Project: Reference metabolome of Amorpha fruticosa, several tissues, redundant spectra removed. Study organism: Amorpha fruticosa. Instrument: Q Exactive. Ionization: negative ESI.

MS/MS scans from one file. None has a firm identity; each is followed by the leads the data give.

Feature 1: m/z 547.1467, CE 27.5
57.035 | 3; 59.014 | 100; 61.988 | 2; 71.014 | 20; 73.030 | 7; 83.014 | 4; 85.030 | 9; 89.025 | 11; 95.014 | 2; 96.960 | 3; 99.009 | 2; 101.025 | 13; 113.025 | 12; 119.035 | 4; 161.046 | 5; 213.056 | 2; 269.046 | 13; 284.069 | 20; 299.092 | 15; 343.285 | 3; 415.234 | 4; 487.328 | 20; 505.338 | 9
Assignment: Tentatively COc1ccc2c(c1OC)OC1c3ccc(OC4OC(COC(=O)CC(=O)O)C(O)C(O)C4O)cc3OCC21 or a related isomer (C26H28O13, [M-H]-).
Assigned peaks: 299.092 C17H15O5-; 284.069 C16H12O5-•; 269.046 C15H9O5-; 161.046 C6H9O5-; 113.025 C5H5O3-; 101.025 C4H5O3-; 89.025 C3H5O3-; 85.030 C4H5O2-; 83.014 C4H3O2-; 73.030 C3H5O2-; 71.014 C3H3O2-; 59.014 C2H3O2-
Ranked candidates for C26H28O13 [M-H]-: COc1ccc2c(c1OC)OC1c3ccc(OC4OC(COC(=O)CC(=O)O)C(O)C(O)C4O)cc3OCC21 (0.39); other (0.61)

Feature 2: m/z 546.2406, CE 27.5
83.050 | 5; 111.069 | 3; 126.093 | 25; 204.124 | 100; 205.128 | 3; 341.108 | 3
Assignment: Ranked ion formulas (unconfirmed): C34H32N3O4-, score 0.57; C25H42NO8P2-, score 0.15. The first would be C34H33N3O4 as [M-H]-. If C34H32N3O4-: peaks explained: 204.124 C9H18NO4-, 126.093 C7H12NO-, 83.050 C5H7O-. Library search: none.

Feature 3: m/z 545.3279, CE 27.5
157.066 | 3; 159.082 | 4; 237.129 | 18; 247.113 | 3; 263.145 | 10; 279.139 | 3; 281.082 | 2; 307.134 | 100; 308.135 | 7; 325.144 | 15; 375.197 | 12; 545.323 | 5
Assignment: Best ion formula, uncertain: C35H45O5-.
Assigned peaks: 545.323 C35H45O5- precursor; 375.197 C25H27O3-; 325.144 C20H21O4-; 307.134 C20H19O3-; 263.145 C19H19O-; 237.129 C17H17O-

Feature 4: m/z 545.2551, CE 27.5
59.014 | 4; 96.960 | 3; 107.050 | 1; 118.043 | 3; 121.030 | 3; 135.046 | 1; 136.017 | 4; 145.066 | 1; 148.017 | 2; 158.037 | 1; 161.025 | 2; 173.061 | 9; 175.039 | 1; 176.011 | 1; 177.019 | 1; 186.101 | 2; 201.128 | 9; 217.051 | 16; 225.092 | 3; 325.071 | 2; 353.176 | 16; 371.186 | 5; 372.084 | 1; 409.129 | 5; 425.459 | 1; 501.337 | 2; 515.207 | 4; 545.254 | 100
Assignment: By mass alone: 107.050 C7H7O-, 59.014 C2H3O2-. Formula: undetermined. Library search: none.

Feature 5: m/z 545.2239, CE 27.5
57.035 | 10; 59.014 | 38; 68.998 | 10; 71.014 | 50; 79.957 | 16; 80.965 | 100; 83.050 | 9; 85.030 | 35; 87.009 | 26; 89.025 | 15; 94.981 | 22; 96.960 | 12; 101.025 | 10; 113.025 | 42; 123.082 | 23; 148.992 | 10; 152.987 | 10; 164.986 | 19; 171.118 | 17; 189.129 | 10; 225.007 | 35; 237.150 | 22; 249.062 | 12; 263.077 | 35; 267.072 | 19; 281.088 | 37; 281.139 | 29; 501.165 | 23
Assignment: Ion formula C25H37O13-; adduct and structure open.
Assigned peaks: 281.088 C10H17O9-; 267.072 C9H15O9-; 263.077 C10H15O8-; 249.062 C9H13O8-; 237.150 C14H21O3-; 189.129 C13H17O-; 171.118 C13H15-; 123.082 C8H11O-; 113.025 C5H5O3-; 101.025 C4H5O3-; 89.025 C3H5O3-; 87.009 C3H3O3-; 85.030 C4H5O2-; 83.050 C5H7O-; 71.014 C3H3O2-; 68.998 C3HO2-; 59.014 C2H3O2-; 57.035 C3H5O-

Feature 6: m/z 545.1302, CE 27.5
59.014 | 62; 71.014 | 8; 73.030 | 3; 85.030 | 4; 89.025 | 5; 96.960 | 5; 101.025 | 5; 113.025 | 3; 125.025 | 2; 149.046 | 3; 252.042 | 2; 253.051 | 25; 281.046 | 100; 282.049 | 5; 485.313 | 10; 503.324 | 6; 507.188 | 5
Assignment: Likely formula C26H26O13 ([M-H]-, ion C26H25O13-).
Assigned peaks: 281.046 C16H9O5-; 253.051 C15H9O4-; 101.025 C4H5O3-; 89.025 C3H5O3-; 71.014 C3H3O2-; 59.014 C2H3O2-

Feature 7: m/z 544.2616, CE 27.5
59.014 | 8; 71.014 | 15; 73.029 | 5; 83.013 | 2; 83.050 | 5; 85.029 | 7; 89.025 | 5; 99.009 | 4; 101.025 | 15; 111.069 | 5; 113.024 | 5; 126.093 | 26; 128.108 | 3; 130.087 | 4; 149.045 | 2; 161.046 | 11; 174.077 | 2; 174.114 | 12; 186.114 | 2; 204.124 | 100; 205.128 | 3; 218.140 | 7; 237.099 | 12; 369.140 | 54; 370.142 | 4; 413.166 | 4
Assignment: By mass alone: 174.114 C8H16NO3-, 161.046 C6H9O5-, 126.093 C7H12NO-, 113.024 C5H5O3-, 101.025 C4H5O3-, 85.029 C4H5O2-, 83.050 C5H7O-, 71.014 C3H3O2-, 59.014 C2H3O2-. Ranked ion formulas (unconfirmed): C26H44NO7P2-, score 0.11. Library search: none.

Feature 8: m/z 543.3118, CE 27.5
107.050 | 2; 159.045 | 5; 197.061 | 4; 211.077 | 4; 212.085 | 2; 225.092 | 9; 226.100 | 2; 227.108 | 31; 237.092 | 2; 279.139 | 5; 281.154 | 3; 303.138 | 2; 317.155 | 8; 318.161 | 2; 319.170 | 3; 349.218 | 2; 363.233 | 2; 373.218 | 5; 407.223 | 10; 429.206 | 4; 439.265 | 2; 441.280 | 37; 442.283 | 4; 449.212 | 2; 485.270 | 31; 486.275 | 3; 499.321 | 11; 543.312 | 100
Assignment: Ranked ion formulas (unconfirmed): C35H43O5-, score 0.79; C27H47N2O7S-, score 0.20. The first would be C35H44O5 as [M-H]-. If C35H43O5-: assigned ions: 499.321 C34H43O3-, 485.270 C32H37O4-, 441.280 C31H37O2-, 439.265 C31H35O2-, 407.223 C26H31O4-, 373.218 C26H29O2-, 363.233 C25H31O2-, 349.218 C24H29O2-, 319.170 C22H23O2-, 317.155 C22H21O2-, 281.154 C19H21O2-, 279.139 C19H19O2-, 237.092 C16H13O2-, 227.108 C15H15O2-, 225.092 C15H13O2-, 211.077 C14H11O2-, 197.061 C13H9O2-, 159.045 C10H7O2-, 107.050 C7H7O-. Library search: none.

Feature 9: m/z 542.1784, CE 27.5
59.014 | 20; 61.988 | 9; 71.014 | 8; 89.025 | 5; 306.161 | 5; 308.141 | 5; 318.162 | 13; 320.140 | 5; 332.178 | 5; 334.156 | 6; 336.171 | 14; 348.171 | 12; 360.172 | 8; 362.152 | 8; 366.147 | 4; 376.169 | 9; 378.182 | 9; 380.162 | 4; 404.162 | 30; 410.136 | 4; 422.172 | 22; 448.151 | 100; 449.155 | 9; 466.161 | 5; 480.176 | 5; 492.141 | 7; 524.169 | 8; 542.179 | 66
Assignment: Ranked ion formulas (unconfirmed): C26H28N3O10-, score 0.57. The first would be C26H29N3O10 as [M-H]-. If C26H28N3O10-: peaks explained: 524.169 C26H26N3O9-, 492.141 C25H22N3O8-, 448.151 C24H22N3O6-, 422.172 C23H24N3O5-, 410.136 C21H20N3O6-, 404.162 C23H22N3O4-, 380.162 C21H22N3O4-, 378.182 C22H24N3O3-, 362.152 C21H20N3O3-, 360.172 C22H22N3O2-, 348.171 C21H22N3O2-, 334.156 C20H20N3O2-, 332.178 C21H22N3O-, 320.140 C19H18N3O2-, 318.162 C20H20N3O-, 308.141 C18H18N3O2-, 306.161 C19H20N3O-, 89.025 C3H5O3-, 71.014 C3H3O2-, 59.014 C2H3O2-. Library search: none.

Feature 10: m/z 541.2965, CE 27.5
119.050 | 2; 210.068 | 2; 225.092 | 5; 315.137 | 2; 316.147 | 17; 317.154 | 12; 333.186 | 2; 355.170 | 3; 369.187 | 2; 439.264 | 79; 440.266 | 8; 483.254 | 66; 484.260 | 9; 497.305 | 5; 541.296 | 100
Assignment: Ranked ion formulas (unconfirmed): C27H45N2O7S-, score 0.15. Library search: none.

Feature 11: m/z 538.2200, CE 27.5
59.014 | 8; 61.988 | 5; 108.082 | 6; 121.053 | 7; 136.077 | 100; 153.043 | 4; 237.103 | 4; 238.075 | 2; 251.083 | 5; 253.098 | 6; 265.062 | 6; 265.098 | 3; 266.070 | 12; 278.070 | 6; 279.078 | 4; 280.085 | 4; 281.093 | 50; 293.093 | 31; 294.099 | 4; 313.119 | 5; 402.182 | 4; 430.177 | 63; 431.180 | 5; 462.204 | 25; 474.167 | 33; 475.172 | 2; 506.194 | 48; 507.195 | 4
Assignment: Losses from the precursor: CH4O to 506.194. Ranked ion formulas (unconfirmed): C28H32N3O8-, score 0.54. The first would be C28H33N3O8 as [M-H]-. If C28H32N3O8-: fragments: 506.194 C27H28N3O7-, 474.167 C26H24N3O6-, 462.204 C26H28N3O5-, 430.177 C25H24N3O4-, 402.182 C24H24N3O3-, 293.093 C17H13N2O3-, 281.093 C16H13N2O3-, 279.078 C16H11N2O3-, 265.062 C15H9N2O3-, 253.098 C15H13N2O2-, 251.083 C15H11N2O2-, 136.077 C8H10NO-, 108.082 C7H10N-, 59.014 C2H3O2-. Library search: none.

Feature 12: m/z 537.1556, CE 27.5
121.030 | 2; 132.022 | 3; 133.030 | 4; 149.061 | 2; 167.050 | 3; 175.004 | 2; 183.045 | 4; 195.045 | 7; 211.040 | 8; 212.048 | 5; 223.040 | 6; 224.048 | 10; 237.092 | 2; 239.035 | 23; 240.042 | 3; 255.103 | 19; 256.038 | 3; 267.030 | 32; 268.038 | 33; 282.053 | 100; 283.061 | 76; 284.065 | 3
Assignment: Ranked ion formulas (unconfirmed): C32H25O8-, score 0.87; C24H29N2O10S-, score 0.12. The first would be C32H26O8 as [M-H]-. If C32H25O8-: main product ions: 283.061 C16H11O5-, 255.103 C16H15O3-, 211.040 C13H7O3-, 195.045 C13H7O2-, 133.030 C8H5O2-. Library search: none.

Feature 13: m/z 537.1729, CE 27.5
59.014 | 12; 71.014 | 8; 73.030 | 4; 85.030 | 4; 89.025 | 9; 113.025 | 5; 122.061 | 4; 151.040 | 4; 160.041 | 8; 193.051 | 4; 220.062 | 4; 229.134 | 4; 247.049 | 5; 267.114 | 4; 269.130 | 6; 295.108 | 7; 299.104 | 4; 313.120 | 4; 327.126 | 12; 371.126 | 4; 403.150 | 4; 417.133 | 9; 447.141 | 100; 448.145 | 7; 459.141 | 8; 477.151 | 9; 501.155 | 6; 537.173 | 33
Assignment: By mass alone: 113.025 C5H5O3-, 89.025 C3H5O3-, 71.014 C3H3O2-, 59.014 C2H3O2-. Formula: undetermined. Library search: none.

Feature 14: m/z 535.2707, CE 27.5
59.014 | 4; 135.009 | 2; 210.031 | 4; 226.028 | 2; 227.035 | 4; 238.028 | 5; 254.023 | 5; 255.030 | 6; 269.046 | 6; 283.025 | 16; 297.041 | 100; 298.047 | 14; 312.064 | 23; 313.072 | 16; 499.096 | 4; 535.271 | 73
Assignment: Best ion formula, uncertain: C32H39O7-.
Assigned peaks: 535.271 C32H39O7- precursor; 313.072 C17H13O6-; 312.064 C17H12O6-•; 297.041 C16H9O6-; 269.046 C15H9O5-; 59.014 C2H3O2-

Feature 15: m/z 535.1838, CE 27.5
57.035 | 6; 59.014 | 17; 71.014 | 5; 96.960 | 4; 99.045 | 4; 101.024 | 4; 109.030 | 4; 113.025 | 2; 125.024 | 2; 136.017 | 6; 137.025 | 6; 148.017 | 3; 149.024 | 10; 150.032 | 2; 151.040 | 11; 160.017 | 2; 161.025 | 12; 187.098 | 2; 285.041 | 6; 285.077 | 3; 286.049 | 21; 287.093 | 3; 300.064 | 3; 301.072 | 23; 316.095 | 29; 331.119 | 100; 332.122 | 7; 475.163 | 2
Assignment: By mass alone: 71.014 C3H3O2-, 59.014 C2H3O2-, 57.035 C3H5O-. Ranked ion formulas (unconfirmed): C26H31O12-, score 0.49. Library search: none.

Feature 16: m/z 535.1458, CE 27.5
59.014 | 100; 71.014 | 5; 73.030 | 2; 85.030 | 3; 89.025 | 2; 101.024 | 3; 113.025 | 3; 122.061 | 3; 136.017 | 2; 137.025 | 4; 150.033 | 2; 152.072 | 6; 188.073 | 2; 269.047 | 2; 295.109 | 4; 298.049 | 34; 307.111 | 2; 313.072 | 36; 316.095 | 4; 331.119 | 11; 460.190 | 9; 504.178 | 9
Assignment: Best ion formula, uncertain: C25H27O13-.
Assigned peaks: 331.119 C18H19O6-; 313.072 C17H13O6-; 298.049 C16H10O6-•; 137.025 C7H5O3-; 71.014 C3H3O2-; 59.014 C2H3O2-

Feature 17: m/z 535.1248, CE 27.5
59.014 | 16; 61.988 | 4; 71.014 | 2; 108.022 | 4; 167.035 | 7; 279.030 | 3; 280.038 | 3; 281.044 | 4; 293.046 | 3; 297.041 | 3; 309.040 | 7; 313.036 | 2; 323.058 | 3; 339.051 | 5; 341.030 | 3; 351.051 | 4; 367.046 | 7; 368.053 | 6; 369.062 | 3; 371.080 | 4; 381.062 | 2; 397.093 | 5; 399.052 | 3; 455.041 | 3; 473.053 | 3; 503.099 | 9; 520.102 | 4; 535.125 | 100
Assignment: Losses from the precursor: CH4O to 503.099. By mass alone: 71.014 C3H3O2-, 59.014 C2H3O2-. Formula: undetermined. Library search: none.

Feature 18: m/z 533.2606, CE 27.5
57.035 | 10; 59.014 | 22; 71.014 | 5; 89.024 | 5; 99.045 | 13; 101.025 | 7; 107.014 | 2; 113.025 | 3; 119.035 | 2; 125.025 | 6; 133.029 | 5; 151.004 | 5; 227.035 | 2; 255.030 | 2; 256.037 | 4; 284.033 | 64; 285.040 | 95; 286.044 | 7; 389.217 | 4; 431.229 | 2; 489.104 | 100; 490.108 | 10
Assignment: Best ion formula, uncertain: C25H41O12-.
Assigned peaks: 285.040 C15H9O6-; 284.033 C15H8O6-•; 133.029 C8H5O2-; 125.025 C6H5O3-; 101.025 C4H5O3-; 99.045 C5H7O2-; 89.024 C3H5O3-; 71.014 C3H3O2-; 59.014 C2H3O2-; 57.035 C3H5O-

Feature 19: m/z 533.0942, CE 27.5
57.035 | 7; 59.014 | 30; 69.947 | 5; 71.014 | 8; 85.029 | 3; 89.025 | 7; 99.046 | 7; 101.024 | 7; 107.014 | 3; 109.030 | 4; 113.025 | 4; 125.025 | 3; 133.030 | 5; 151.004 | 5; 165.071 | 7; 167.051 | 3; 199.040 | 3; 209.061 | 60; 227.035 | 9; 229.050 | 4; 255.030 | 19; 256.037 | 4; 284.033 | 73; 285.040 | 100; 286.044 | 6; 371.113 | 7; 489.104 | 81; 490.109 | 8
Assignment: Tentatively UNII-Y21Y84KXUM, O=C(O)CC(=O)OCC1OC(Oc2c(-c3ccc(O)cc3)oc3cc(O)cc(O)c3c2=O)C(O)C(O)C1O or a related isomer (C24H22O14, [M-H]-).
Assigned peaks: 489.104 C23H21O12-; 371.113 C20H19O7-; 285.040 C15H9O6-; 284.033 C15H8O6-•; 229.050 C13H9O4-; 227.035 C13H7O4-; 209.061 C14H9O2-; 165.071 C13H9-; 133.030 C8H5O2-; 113.025 C5H5O3-; 109.030 C6H5O2-; 101.024 C4H5O3-; 99.046 C5H7O2-; 89.025 C3H5O3-; 71.014 C3H3O2-; 59.014 C2H3O2-; 57.035 C3H5O-
Ranked candidates for C24H22O14 [M-H]-: UNII-Y21Y84KXUM, O=C(O)CC(=O)OCC1OC(Oc2c(-c3ccc(O)cc3)oc3cc(O)cc(O)c3c2=O)C(O)C(O)C1O (0.35); O=C(O)CC(=O)OC1C(CO)OC(Oc2c(-c3ccc(O)cc3)oc3cc(O)cc(O)c3c2=O)C(O)C1O (0.08); O=C(O)CC(=O)OC1C(O)C(CO)OC(Oc2c(-c3ccc(O)cc3)oc3cc(O)cc(O)c3c2=O)C1O (0.07); other (0.50)
